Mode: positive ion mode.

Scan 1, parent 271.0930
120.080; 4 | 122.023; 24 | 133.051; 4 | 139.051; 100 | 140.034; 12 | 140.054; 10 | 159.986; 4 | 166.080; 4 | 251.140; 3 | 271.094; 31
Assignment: Ion C11H15N2O6+, likely [M+H]+ of C11H14N2O6; structure open. Eluted at 72 s.
Fragment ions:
  271.094 = C11H15N2O6+ precursor
  140.034 = C6H6NO3+
  139.051 = C6H7N2O2+
  122.023 = C6H4NO2+
Structure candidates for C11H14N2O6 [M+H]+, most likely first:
  1 Beta-ribofuranosylpyridin-4-one 3-carboxamide, NC(=O)c1cn(C2OC(CO)C(O)C2O)ccc1=O 0.12
  other 0.88

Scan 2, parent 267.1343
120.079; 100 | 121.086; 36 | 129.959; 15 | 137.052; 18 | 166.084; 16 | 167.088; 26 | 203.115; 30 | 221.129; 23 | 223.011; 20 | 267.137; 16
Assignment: Ion C13H19N2O4+, likely [M+H]+ of C13H18N2O4; structure open. Eluted at 74 s.

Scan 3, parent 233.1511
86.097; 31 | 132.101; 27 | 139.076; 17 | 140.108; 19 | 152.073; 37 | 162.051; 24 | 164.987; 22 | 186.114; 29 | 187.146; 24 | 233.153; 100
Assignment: Mass differences fit CH2O2 to 187.146. By mass alone: 140.108 C8H14NO+, 139.076 C8H11O2+, 86.097 C5H12N+. No formula scored well. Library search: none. Eluted at 76 s.

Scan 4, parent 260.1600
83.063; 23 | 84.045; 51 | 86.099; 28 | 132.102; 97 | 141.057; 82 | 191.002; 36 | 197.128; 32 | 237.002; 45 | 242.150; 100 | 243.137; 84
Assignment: Tentative composition C11H22N3O4+. This scan alone may not settle the call. Eluted at 76 s.

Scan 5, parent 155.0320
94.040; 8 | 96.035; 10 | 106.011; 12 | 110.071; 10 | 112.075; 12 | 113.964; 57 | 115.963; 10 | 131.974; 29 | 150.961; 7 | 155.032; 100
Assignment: By mass alone: 94.040 C4H4N3+. No formula scored well. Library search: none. Eluted at 77 s.

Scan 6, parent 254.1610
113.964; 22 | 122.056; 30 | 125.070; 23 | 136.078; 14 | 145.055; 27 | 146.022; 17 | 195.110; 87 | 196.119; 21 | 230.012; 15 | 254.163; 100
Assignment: No formula scored well. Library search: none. Eluted at 77 s.

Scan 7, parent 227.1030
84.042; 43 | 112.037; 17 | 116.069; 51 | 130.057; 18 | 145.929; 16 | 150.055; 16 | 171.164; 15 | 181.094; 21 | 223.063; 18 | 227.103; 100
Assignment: Tentative composition C10H15N2O4+. The call may need more than this one scan. Eluted at 84 s.

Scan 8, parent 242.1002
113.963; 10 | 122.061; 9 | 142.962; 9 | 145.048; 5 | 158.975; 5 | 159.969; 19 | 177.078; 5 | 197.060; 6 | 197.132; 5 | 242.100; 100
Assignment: Ion formula C9H17NNaO5+; adduct and structure open. Another ion of the same compound would help confirm this. Eluted at 85 s.

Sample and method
Organism or sample type: Homo sapiens
Mass spectrometer: maXis 4G
Preparation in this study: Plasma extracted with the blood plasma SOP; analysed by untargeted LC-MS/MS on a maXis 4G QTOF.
Clinical group: healthy
Material: blood plasma
Data set: Nobel twin study blood plasma
MassIVE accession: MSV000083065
